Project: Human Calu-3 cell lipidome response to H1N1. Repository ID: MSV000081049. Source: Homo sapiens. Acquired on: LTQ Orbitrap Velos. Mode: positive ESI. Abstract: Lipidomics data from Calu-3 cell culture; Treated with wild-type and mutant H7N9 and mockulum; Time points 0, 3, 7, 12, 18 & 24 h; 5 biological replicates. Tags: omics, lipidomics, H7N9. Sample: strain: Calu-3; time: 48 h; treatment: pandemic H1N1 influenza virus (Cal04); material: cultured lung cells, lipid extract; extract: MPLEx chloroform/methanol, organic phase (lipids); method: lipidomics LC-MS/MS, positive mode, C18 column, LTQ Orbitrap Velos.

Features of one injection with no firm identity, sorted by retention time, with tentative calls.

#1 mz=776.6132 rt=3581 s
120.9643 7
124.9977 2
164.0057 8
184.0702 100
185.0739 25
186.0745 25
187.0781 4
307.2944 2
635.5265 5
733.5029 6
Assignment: Tentative composition C43H87NO8P+. This scan alone may not settle the call.

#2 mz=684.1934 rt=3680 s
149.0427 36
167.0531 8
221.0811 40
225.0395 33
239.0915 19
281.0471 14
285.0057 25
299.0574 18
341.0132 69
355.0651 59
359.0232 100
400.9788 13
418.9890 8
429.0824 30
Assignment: Likely siloxane background ion.

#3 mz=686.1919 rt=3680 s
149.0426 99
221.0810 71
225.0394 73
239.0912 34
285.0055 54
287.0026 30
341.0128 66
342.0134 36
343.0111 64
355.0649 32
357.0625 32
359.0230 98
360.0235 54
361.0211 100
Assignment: Likely siloxane background ion.

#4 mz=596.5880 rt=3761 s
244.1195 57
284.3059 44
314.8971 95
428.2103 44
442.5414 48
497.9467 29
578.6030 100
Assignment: Likely inorganic or metal-containing ion.

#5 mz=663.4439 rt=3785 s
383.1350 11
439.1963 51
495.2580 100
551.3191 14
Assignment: Tentative formulas, best first: C36H64NaO9+ 0.27; C38H63O9+ 0.14. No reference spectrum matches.

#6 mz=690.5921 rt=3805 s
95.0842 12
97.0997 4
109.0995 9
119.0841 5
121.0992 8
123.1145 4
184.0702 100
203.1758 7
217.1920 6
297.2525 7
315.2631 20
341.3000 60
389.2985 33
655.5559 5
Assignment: Likely inorganic or metal-containing ion. This scan alone may not settle the call.

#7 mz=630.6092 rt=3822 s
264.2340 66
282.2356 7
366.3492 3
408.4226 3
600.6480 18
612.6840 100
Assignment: Likely inorganic or metal-containing ion. This scan alone may not settle the call.

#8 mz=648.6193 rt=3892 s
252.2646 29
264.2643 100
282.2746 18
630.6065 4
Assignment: Likely inorganic or metal-containing ion. This scan alone may not settle the call.
